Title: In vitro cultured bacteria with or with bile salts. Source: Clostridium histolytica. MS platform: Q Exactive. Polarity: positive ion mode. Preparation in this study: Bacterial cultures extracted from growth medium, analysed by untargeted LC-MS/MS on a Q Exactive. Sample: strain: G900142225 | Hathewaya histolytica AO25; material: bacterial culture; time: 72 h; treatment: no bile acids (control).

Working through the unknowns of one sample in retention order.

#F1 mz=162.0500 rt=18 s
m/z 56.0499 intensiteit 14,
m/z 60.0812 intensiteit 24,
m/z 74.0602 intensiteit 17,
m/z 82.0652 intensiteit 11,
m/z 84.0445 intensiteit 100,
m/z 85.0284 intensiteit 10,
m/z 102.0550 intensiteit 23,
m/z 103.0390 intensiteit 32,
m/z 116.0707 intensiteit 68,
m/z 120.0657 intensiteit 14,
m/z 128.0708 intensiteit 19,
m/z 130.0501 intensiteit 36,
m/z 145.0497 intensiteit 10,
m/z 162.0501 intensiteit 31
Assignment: Fragments with one fitting formula: 84.0445 C4H6NO+.

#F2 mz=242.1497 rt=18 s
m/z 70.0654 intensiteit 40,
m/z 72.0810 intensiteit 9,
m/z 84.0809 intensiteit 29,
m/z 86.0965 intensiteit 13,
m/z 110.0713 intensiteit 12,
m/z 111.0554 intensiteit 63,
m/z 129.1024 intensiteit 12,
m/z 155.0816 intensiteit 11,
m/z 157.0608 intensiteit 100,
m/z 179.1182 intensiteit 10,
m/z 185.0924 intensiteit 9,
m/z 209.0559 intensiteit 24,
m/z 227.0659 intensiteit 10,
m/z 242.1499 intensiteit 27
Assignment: Likely leuhistin, CC(C)CC(N)C(O)(Cc1c[nH]cn1)C(=O)O (C11H19N3O3, [M+H]+). Confidence 0.70.
Structure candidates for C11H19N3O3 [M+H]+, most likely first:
  0.70 leuhistin, CC(C)CC(N)C(O)(Cc1c[nH]cn1)C(=O)O
  0.05 N6-[(2R)-3,4-Dihydro-2H-pyrrol-2-ylcarbonyl]-lysine, NC(CCCCNC(=O)C1CCC=N1)C(=O)O
  0.25 something else
Annotated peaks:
  70.0654: C4H8N+ (loss of C7H12N2O3)
  72.0810: C4H10N+ (loss of C7H10N2O3)
  84.0809: C5H10N+ (loss of C6H10N2O3)
  86.0965: C5H12N+ (*C(N)CC(C)C)
  110.0713: C5H8N3+ (loss of C6H12O3)
  111.0554: C5H7N2O+ (loss of C6H13NO2)
  129.1024: C6H13N2O+ (loss of C5H7NO2)
  155.0816: C7H11N2O2+ (loss of C4H9NO)
  157.0608: C6H9N2O3+ (*C(O)(Cc1c[nH]cn1)C(=O)O)
  179.1182: C10H15N2O+ (loss of CH5NO2)
  185.0924: C8H13N2O3+ (loss of C3H7N)
  242.1499: precursor

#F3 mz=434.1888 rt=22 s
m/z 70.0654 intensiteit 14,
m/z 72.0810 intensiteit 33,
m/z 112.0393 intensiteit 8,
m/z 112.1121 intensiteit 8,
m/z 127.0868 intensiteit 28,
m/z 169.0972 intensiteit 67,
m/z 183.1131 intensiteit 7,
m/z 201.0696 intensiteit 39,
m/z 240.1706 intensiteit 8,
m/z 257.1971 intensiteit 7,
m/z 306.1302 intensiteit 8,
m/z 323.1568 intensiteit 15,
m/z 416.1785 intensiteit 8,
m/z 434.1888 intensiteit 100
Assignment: C17H32N5O4S2+; most likely C17H31N5O4S2 as [M+H]+. No structure assigned. Class: Carboxylic acids and derivatives. Confidence 0.87.
Annotated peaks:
  70.0654: C4H8N+
  72.0810: C4H10N+
  112.0393: C5H6NO2+
  112.1121: C7H14N+
  127.0868: C6H11N2O+
  169.0972: C8H13N2O2+
  183.1131: C9H15N2O2+
  240.1706: C12H22N3O2+ (loss of C5H10N2O2S2)
  257.1971: C12H25N4O2+ (loss of C5H7NO2S2)
  306.1302: C12H24N3O2S2+ (loss of C5H8N2O2)
  323.1568: C12H27N4O2S2+ (loss of C5H5NO2)
  416.1785: C17H30N5O3S2+ (loss of H2O)
  434.1888: precursor

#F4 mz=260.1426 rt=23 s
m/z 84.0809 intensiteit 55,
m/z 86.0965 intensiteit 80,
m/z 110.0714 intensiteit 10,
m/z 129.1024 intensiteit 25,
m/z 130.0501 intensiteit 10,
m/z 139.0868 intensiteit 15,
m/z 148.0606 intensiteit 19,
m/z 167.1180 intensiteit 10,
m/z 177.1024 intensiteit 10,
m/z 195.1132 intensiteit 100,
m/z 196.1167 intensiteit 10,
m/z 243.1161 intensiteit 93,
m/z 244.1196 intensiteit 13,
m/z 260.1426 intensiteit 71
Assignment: C11H22N3O2S+; most likely C11H21N3O2S as [M+H]+. No structure assigned. Confidence 0.77.
Structure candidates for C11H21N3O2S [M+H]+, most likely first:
  0.10 CSCCC1NC(=O)C(CCCCN)NC1=O (in silico)
  0.90 something else
Annotated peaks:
  84.0809: C5H10N+ (loss of C6H12N2O2S)
  86.0965: C5H12N+ (loss of C6H10N2O2S)
  110.0714: C5H8N3+ (loss of C6H14O2S)
  129.1024: C6H13N2O+ (loss of C5H9NOS)
  139.0868: C7H11N2O+ (loss of C4H11NOS)
  167.1180: C9H15N2O+ (loss of C2H7NOS)
  177.1024: C10H13N2O+ (loss of CH9NOS)
  195.1132: C10H15N2O2+ (loss of CH7NS)
  243.1161: C11H19N2O2S+ (loss of NH3)
  260.1426: precursor

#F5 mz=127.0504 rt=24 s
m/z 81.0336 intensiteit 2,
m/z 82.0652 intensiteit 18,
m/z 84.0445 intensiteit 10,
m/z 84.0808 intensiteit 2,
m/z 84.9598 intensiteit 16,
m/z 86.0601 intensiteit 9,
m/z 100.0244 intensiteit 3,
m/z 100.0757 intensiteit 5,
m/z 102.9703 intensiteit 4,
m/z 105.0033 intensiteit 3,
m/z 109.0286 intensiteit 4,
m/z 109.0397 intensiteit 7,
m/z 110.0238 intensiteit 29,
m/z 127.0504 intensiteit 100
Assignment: Tentatively Thymine, Cc1cnc(O)nc1O (C5H6N2O2, [M+H]+).

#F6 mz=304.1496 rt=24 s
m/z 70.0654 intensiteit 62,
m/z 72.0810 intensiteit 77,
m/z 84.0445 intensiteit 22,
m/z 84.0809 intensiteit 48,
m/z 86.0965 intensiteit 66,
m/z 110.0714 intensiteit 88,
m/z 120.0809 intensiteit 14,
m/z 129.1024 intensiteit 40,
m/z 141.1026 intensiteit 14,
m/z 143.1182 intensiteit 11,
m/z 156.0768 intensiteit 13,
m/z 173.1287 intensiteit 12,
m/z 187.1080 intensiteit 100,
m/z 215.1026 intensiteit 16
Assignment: C12H22N3O6+; most likely C12H21N3O6 as [M+H]+. No structure assigned. A better scan would help confirm this. Confidence 0.78.
Annotated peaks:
  70.0654: C4H8N+
  72.0810: C4H10N+
  84.0445: C4H6NO+
  84.0809: C5H10N+
  86.0965: C5H12N+
  110.0714: C5H8N3+ (loss of C7H14O6)
  120.0809: C8H10N+ (loss of C4H12N2O6)
  129.1024: C6H13N2O+ (loss of C6H9NO5)
  141.1026: C7H13N2O+ (loss of C5H9NO5)
  143.1182: C7H15N2O+ (loss of C5H7NO5)
  156.0768: C6H10N3O2+ (loss of C6H12O4)
  173.1287: C8H17N2O2+ (loss of C4H5NO4)
  187.1080: C8H15N2O3+ (loss of C4H7NO3)
  215.1026: C9H15N2O4+ (loss of C3H7NO2)

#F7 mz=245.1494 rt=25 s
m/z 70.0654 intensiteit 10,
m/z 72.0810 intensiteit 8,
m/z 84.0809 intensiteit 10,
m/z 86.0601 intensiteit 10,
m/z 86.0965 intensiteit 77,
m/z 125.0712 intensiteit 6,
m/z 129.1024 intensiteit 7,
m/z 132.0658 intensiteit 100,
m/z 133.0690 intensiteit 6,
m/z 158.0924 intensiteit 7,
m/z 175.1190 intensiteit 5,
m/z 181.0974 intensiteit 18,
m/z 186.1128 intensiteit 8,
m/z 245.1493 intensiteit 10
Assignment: [M+H]+ of C11H20N2O4; a weak lead is CC(C)CC(N)C(=O)N1CC(O)CC1C(=O)O or something close to it. Class: Carboxylic acids and derivatives. Confidence 0.66.
Structure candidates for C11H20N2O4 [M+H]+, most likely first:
  0.66 CC(C)CC(N)C(=O)N1CC(O)CC1C(=O)O
  0.13 isoleucyl-hydroxyproline, CCC(C)C(N)C(=O)N1CC(O)CC1C(=O)O
  0.21 something else
Annotated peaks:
  70.0654: C4H8N+ (loss of C7H13NO4)
  72.0810: C4H10N+ (loss of C7H11NO4)
  84.0809: C5H10N+ (loss of C6H11NO4)
  86.0601: C4H8NO+ (loss of C7H13NO3)
  86.0965: C5H12N+ (loss of C6H9NO4)
  125.0712: C6H9N2O+ (loss of C5H12O3)
  129.1024: C6H13N2O+ (loss of C5H8O3)
  132.0658: C5H10NO3+ (loss of C6H11NO)
  181.0974: C9H13N2O2+ (loss of C2H8O2)
  186.1128: C9H16NO3+ (loss of C2H5NO)
  245.1493: precursor

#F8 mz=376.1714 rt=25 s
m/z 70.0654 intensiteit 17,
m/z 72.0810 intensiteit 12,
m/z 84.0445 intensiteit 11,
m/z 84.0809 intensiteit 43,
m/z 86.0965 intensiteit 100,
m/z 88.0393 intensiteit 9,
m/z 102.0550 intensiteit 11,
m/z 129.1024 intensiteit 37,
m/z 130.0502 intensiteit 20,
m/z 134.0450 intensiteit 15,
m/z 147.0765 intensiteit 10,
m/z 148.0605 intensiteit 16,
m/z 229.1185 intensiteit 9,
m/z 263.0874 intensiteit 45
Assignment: [M+H]+ of C15H25N3O8; a weak lead is Ile-Asp-Glu, CCC(C)C(N)C(=O)NC(CC(=O)O)C(=O)NC(CCC(=O)O)C(=O)O or something close to it. Class: Polypeptides. Confidence 0.52.
Structure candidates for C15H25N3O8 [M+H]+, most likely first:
  0.38 Ile-Asp-Glu, CCC(C)C(N)C(=O)NC(CC(=O)O)C(=O)NC(CCC(=O)O)C(=O)O
  0.05 Leu-Asp-Glu, CC(C)CC(N)C(=O)NC(CC(=O)O)C(=O)NC(CCC(=O)O)C(=O)O
  0.57 something else
Annotated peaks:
  70.0654: C4H8N+
  72.0810: C4H10N+
  84.0445: C4H6NO+
  84.0809: C5H10N+
  86.0965: C5H12N+
  88.0393: C3H6NO2+
  102.0550: C4H8NO2+
  129.1024: C6H13N2O+
  130.0502: C5H8NO3+
  134.0450: C4H8NO4+
  147.0765: C5H11N2O3+
  148.0605: C5H10NO4+
  229.1185: C10H17N2O4+ (loss of C5H9NO4)
  263.0874: C9H15N2O7+ (loss of C6H11NO)

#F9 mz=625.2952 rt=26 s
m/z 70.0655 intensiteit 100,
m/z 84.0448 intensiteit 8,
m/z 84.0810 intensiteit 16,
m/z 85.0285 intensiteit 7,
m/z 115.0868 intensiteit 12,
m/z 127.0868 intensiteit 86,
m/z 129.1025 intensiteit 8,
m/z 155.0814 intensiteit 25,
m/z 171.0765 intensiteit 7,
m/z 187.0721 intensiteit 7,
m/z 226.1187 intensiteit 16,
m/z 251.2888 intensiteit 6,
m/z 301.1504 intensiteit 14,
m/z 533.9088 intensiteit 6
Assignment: Fragments with one fitting formula: 171.0765 C7H11N2O3+, 129.1025 C6H13N2O+, 127.0868 C6H11N2O+, 115.0868 C5H11N2O+, 85.0285 C4H5O2+, 84.0810 C5H10N+, 84.0448 C4H6NO+, 70.0655 C4H8N+.

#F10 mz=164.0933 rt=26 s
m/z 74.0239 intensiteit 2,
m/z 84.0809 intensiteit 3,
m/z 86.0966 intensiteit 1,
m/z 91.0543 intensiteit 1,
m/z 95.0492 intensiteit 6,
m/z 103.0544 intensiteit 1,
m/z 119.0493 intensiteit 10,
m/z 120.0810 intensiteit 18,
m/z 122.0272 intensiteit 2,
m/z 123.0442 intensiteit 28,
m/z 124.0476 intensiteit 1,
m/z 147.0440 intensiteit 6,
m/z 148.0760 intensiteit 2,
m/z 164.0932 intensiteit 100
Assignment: Fragments with one fitting formula: 120.0810 C8H10N+, 95.0492 C6H7O+, 91.0543 C7H7+, 84.0809 C5H10N+, 74.0239 C2H4NO2+.

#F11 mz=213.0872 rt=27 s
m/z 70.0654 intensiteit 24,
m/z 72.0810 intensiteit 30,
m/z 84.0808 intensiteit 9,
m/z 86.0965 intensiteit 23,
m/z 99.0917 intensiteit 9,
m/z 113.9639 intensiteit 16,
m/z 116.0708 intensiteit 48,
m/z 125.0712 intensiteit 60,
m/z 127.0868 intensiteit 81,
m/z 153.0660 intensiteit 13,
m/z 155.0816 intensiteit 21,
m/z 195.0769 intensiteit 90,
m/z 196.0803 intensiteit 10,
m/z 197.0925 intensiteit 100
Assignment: C9H13N2O4+; most likely C9H12N2O4 as [M+H]+. No structure assigned. Class: Carboxylic acids and derivatives. Confidence 0.89.
Structure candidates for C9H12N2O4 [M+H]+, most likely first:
  0.49 O=C(O)CC1NC(=O)C2CCCN2C1=O
  0.03 2-(1-cyclobutyl-2,5-dioxoimidazolidin-4-yl)acetic acid, O=C(O)CC1NC(=O)N(C2CCC2)C1=O
  0.48 something else
Annotated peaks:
  70.0654: C4H8N+ (loss of C5H5NO4)
  72.0810: C4H10N+ (loss of C5H3NO4)
  84.0808: C5H10N+ (loss of C4H3NO4)
  99.0917: C5H11N2+ (loss of C4H2O4)
  116.0708: C5H10NO2+ (loss of C4H3NO2)
  125.0712: C6H9N2O+ (loss of C3H4O3)
  127.0868: C6H11N2O+ (loss of C3H2O3)
  153.0660: C7H9N2O2+ (loss of C2H4O2)
  155.0816: C7H11N2O2+ (loss of C2H2O2)
  195.0769: C9H11N2O3+ (loss of H2O)

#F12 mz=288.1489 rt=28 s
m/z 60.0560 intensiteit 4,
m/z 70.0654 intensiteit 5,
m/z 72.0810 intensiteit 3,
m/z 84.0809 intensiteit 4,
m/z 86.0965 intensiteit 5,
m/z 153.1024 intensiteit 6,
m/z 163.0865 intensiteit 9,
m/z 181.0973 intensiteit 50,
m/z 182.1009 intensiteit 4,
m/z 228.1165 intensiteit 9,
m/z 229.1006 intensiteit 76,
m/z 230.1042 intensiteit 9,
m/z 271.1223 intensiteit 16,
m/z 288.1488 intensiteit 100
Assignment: C11H22N5O2S+; most likely C11H21N5O2S as [M+H]+. No structure assigned. Confidence 0.88.
Structure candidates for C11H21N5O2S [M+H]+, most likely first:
  0.20 CSCCC1NC(=O)C(CCCNC(=N)N)NC1=O (in silico)
  0.80 something else
Annotated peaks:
  70.0654: C4H8N+
  72.0810: C4H10N+
  84.0809: C5H10N+
  86.0965: C5H12N+
  153.1024: C8H13N2O+ (loss of C3H9N3OS)
  163.0865: C9H11N2O+ (loss of C2H11N3OS)
  181.0973: C9H13N2O2+ (loss of C2H9N3S)
  228.1165: C10H18N3OS+ (loss of CH4N2O)
  229.1006: C10H17N2O2S+ (loss of CH5N3)
  271.1223: C11H19N4O2S+ (loss of NH3)
  288.1488: precursor

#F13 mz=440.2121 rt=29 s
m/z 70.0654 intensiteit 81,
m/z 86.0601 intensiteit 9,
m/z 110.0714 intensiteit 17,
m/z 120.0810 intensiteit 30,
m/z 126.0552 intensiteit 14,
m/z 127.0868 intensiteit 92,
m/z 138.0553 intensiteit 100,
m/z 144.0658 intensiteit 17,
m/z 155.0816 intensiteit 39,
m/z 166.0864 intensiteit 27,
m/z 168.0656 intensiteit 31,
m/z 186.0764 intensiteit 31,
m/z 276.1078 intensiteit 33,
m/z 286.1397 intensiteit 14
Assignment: Fragments with one fitting formula: 168.0656 C8H10NO3+, 155.0816 C7H11N2O2+, 144.0658 C6H10NO3+, 138.0553 C7H8NO2+, 127.0868 C6H11N2O+, 126.0552 C6H8NO2+, 120.0810 C8H10N+, 110.0714 C5H8N3+, 86.0601 C4H8NO+, 70.0654 C4H8N+.

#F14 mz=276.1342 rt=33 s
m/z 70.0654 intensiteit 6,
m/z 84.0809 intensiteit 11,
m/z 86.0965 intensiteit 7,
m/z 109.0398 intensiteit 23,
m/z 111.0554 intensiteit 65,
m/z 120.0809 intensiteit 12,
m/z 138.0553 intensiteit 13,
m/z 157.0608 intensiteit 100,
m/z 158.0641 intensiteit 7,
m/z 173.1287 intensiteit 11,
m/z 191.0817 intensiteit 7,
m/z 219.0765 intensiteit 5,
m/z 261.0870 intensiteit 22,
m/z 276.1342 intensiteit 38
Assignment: Best ion formula, uncertain: C14H18N3O3+. This spectrum alone may not be enough to confirm it. Confidence 0.69.
Annotated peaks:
  70.0654: C4H8N+
  84.0809: C5H10N+ (loss of C9H8N2O3)
  86.0965: C5H12N+ (loss of C9H6N2O3)
  109.0398: C5H5N2O+ (loss of C9H13NO2)
  111.0554: C5H7N2O+ (loss of C9H11NO2)
  120.0809: C8H10N+ (loss of C6H8N2O3)
  138.0553: C7H8NO2+ (loss of C7H10N2O)
  157.0608: C6H9N2O3+ (loss of C8H9N)
  191.0817: C10H11N2O2+ (loss of C4H7NO)
  219.0765: C11H11N2O3+ (loss of C3H7N)
  276.1342: precursor

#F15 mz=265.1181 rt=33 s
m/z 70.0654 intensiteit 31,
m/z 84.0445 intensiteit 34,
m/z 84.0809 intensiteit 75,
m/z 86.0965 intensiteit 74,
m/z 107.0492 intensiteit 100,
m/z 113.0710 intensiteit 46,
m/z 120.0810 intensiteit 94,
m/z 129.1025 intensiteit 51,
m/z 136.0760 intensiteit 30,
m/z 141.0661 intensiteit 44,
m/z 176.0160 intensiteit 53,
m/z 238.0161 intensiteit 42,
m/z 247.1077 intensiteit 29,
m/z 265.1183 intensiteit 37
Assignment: [M+H]+ of C13H16N2O4; probably CC(O)C1NC(=O)C(Cc2ccc(O)cc2)NC1=O or a near isomer. Class: Carboxylic acids and derivatives. Confidence 0.74.
Structure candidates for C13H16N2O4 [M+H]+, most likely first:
  0.74 CC(O)C1NC(=O)C(Cc2ccc(O)cc2)NC1=O
  0.26 something else
Annotated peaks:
  70.0654: C4H8N+ (loss of C9H9NO4)
  84.0445: C4H6NO+ (loss of C9H11NO3)
  84.0809: C5H10N+ (loss of C8H7NO4)
  86.0965: C5H12N+ (loss of C8H5NO4)
  107.0492: C7H7O+ (loss of C6H10N2O3)
  113.0710: C5H9N2O+ (loss of C8H8O3)
  120.0810: C8H10N+ (loss of C5H7NO4)
  129.1025: C6H13N2O+ (loss of C7H4O3)
  136.0760: C8H10NO+ (loss of C5H7NO3)
  141.0661: C6H9N2O2+ (loss of C7H8O2)
  247.1077: C13H15N2O3+ (loss of H2O)
  265.1183: precursor
